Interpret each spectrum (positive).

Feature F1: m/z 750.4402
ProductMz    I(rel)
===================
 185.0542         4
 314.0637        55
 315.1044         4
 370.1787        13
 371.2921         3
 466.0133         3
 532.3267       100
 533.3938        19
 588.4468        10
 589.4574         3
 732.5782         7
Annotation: Ion C44H61N3NaO6+, likely [M+Na]+ of C44H61N3O6; structure open. A better scan would help confirm this. Estimated probability 0.80. RT 32.2 min.
Candidates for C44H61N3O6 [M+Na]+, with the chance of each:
  CC(C)(C)c1cc(Cn2c(=O)n(Cc3cc(C(C)(C)C)c(O)c(C(C)(C)C)c3)c(=O)n(Cc3cc(C(C)(C)C)c(O)c(C(C)(C)C)c3)c2=O)ccc1O, p=17%
  not listed, p=83%
Peaks:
  m/z 370.1787 C25H24NO2+
  m/z 532.3267 C34H43N3NaO+

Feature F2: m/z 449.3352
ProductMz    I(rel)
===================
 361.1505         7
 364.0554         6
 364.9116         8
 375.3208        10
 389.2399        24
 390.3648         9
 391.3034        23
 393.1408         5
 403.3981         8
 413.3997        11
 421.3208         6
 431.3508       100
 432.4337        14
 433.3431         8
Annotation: Ion formula probably C26H45N2O4+. A better scan would help confirm this. Some main peaks are unassigned, so the spectrum may be mixed. RT 32.3 min.

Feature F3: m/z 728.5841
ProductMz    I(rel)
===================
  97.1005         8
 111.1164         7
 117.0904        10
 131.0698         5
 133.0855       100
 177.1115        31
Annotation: [M+NH4]+ of C38H78O11; a weak lead is CCCCCCCCCCCCCCCCCCOCCOCCOCCOCCOCCOCCOCCOCCOCCOCCO or something close to it. Class: Organooxygen compounds. Estimated probability 0.63. RT 32.3 min.
Candidates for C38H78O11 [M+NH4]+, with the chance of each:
  CCCCCCCCCCCCCCCCCCOCCOCCOCCOCCOCCOCCOCCOCCOCCOCCO, p=63%
  not listed, p=37%
Peaks:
  m/z 97.1005 C7H13+
  m/z 111.1164 C8H15+
  m/z 117.0904 C6H13O2+
  m/z 131.0698 C6H11O3+

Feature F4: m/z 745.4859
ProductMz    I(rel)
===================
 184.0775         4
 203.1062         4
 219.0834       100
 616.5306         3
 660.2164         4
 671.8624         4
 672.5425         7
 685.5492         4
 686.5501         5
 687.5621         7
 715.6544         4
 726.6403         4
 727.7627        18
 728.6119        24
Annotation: Ion formula probably C44H65N4O6+. This ion alone may not settle the call. Estimated probability 0.67. RT 32.3 min.
Peaks:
  m/z 203.1062 C13H15O2+

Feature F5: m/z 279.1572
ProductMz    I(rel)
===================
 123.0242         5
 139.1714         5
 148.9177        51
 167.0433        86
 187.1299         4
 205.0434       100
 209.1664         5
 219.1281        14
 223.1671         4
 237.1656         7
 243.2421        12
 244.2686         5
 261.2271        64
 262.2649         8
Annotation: Composition C16H23O4+; not identified further. A better scan would help confirm this. Some main peaks are unassigned, so the spectrum may be mixed. RT 32.4 min.

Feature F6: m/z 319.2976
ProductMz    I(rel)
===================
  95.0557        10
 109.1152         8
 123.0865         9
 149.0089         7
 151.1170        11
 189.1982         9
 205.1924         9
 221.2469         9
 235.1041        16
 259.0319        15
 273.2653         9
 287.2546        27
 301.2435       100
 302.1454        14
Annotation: Composition C22H39O+; not identified further. A better scan would help confirm this. Some main peaks are unassigned, so the spectrum may be mixed. RT 32.4 min.

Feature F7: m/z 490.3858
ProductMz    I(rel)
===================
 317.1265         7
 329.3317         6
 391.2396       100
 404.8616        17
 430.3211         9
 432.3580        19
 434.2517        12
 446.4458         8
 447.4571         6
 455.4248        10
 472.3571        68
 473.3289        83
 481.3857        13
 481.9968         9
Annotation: Ion formula probably C30H52NO4+. RT 32.6 min.

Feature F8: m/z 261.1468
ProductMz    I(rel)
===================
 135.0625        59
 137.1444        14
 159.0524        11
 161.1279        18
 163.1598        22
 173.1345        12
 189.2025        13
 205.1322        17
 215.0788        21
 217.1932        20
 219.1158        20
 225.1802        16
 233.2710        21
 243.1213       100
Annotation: Ion formula probably C16H21O3+. A better scan would help confirm this. Some main peaks are unassigned, so the spectrum may be mixed. RT 32.7 min.

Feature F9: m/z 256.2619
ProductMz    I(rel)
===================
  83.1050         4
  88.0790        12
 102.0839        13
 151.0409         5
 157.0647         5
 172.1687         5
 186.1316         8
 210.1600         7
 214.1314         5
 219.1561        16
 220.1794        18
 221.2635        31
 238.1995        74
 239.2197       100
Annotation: Composition C16H34NO+; not identified further. A better scan would help confirm this. Some main peaks are unassigned, so the spectrum may be mixed. RT 32.8 min.

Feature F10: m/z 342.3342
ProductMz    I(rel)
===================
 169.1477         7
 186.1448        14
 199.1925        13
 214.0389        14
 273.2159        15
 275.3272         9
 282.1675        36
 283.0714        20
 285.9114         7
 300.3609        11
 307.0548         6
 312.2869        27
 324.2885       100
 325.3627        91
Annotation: Ion formula probably C21H44NO2+. A better scan would help confirm this. Some main peaks are unassigned, so the spectrum may be mixed. RT 32.8 min.

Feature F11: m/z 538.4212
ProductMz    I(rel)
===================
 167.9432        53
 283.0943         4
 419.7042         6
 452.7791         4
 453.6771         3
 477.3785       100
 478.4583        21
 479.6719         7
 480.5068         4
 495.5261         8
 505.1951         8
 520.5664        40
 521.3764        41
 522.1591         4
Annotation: Ion formula probably C28H61NO6P+. A better scan would help confirm this. RT 32.8 min.

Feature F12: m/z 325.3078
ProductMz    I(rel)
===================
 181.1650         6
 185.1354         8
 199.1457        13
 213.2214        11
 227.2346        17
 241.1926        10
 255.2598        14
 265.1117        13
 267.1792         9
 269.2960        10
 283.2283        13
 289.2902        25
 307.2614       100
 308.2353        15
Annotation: Ion formula probably C21H41O2+. A better scan would help confirm this. Some main peaks are unassigned, so the spectrum may be mixed. RT 32.9 min.

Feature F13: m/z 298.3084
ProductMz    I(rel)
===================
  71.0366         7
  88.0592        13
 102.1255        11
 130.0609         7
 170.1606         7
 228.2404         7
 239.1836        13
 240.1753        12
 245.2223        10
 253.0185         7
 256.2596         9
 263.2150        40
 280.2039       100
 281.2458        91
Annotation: Ion formula probably C19H40NO+. RT 32.9 min.

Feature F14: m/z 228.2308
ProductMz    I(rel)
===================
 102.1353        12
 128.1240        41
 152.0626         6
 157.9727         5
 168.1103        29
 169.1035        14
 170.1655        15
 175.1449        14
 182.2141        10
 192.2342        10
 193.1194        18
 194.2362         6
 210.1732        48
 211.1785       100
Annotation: Ion formula probably C14H30NO+. A better scan would help confirm this. Some main peaks are unassigned, so the spectrum may be mixed. RT 33.0 min.

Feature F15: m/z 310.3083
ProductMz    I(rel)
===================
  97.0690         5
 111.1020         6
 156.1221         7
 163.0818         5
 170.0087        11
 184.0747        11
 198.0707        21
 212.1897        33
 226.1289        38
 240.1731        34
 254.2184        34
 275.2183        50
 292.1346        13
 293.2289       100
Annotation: Ion formula probably C20H40NO+. Some main peaks are unassigned, so the spectrum may be mixed. RT 33.0 min.

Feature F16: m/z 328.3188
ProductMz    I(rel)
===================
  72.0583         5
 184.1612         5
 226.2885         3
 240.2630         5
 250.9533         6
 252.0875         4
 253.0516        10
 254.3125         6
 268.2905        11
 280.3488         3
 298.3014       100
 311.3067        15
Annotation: Ion formula probably C20H42NO2+. Some main peaks are unassigned, so the spectrum may be mixed. RT 33.1 min.

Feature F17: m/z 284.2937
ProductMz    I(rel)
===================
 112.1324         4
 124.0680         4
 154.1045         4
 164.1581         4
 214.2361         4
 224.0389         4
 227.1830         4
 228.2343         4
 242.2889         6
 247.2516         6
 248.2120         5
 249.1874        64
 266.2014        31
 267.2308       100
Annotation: Ion formula probably C18H38NO+. A better scan would help confirm this. Some main peaks are unassigned, so the spectrum may be mixed. RT 33.1 min.

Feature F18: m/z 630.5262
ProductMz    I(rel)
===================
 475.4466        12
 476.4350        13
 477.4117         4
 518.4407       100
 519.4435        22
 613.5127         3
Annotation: Reads as inorganic or metal-containing ion. A better scan would help confirm this. Estimated probability 0.78. RT 33.2 min.

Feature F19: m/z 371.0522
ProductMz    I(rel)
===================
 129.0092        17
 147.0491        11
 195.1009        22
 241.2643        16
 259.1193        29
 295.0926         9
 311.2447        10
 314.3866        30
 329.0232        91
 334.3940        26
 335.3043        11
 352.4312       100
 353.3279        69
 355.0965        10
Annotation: Reads as metal adduct ion. A better scan would help confirm this. Estimated probability 0.76. RT 33.2 min.

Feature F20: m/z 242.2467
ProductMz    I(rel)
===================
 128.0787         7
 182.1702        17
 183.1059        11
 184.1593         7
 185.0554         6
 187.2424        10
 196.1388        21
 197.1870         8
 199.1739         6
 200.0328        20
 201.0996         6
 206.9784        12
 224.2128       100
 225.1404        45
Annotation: Ion formula probably C15H32NO+. Some main peaks are unassigned, so the spectrum may be mixed. RT 33.2 min.

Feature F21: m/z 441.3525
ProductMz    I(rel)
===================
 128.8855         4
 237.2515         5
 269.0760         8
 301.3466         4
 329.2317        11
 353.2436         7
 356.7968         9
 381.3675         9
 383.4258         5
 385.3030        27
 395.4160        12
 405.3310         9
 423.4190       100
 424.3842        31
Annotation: Ion formula probably C24H50NaO5+. This ion alone may not settle the call. RT 33.3 min.

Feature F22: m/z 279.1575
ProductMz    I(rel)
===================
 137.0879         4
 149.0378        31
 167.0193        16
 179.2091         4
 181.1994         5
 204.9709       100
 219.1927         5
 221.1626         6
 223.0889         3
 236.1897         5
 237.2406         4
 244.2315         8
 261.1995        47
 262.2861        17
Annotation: Ion formula probably C16H23O4+. A better scan would help confirm this. Some main peaks are unassigned, so the spectrum may be mixed. RT 33.4 min.

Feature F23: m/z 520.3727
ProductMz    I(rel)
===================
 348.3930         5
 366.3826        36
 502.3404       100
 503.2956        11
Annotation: Composition C27H55NO6P+; not identified further. Class: Glycerophospholipids. A better scan would help confirm this. Estimated probability 0.98. RT 33.6 min.

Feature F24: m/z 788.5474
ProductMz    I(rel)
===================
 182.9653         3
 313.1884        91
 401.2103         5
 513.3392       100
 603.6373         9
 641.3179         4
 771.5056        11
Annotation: Ion formula probably C42H78NO12+. A better scan would help confirm this. Estimated probability 0.76. RT 33.6 min.
Peaks:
  m/z 313.1884 C16H27NO5+•
  m/z 401.2103 C27H29O3+
  m/z 513.3392 C28H49O8+

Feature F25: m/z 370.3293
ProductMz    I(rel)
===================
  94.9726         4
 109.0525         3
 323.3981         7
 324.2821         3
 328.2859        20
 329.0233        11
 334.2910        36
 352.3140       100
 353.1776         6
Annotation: Ion formula probably C22H44NO3+. RT 33.6 min.

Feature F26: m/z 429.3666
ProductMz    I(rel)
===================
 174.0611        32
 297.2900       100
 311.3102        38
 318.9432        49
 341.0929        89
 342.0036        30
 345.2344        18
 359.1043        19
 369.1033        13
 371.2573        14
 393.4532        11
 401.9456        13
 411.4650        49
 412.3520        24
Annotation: Reads as siloxane background ion. A better scan would help confirm this. Estimated probability 0.93. RT 33.7 min.

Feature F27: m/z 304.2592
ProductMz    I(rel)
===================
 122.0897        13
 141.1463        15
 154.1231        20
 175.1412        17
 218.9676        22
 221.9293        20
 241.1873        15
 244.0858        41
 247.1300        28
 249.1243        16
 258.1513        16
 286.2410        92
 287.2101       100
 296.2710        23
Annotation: Composition C18H35NNaO+; not identified further. This ion alone may not settle the call. Some main peaks are unassigned, so the spectrum may be mixed. RT 33.7 min.

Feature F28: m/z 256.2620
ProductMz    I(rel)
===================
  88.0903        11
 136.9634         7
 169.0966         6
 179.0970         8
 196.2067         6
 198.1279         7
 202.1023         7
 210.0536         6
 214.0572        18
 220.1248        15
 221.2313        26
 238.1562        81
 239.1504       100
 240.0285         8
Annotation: Ion formula probably C16H34NO+. Some main peaks are unassigned, so the spectrum may be mixed. RT 33.8 min.

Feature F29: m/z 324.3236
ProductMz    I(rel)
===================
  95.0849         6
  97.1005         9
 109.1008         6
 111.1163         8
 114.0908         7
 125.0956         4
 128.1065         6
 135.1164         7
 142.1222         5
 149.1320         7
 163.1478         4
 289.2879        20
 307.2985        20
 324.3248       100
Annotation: Ion C21H42NO+, likely [M+H]+ of C21H41NO; structure open. Class: Fatty Acyls. Estimated probability 0.94. RT 33.8 min.
Peaks:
  m/z 95.0849 C7H11+
  m/z 97.1005 C7H13+
  m/z 109.1008 C8H13+
  m/z 111.1163 C8H15+
  m/z 114.0908 C6H12NO+
  m/z 125.0956 C8H13O+
  m/z 128.1065 C7H14NO+
  m/z 135.1164 C10H15+
  m/z 142.1222 C8H16NO+
  m/z 149.1320 C11H17+
  m/z 163.1478 C12H19+
  m/z 289.2879 C21H37+
  m/z 307.2985 C21H39O+
  m/z 324.3248 C21H42NO+ precursor

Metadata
Source: Homo sapiens
Acquired on: LTQ Orbitrap Velos
Material: Calu-3 2B4 cells
Time: 24 hours
Treatment: mock infection
Method: lipidomics, positive mode
Data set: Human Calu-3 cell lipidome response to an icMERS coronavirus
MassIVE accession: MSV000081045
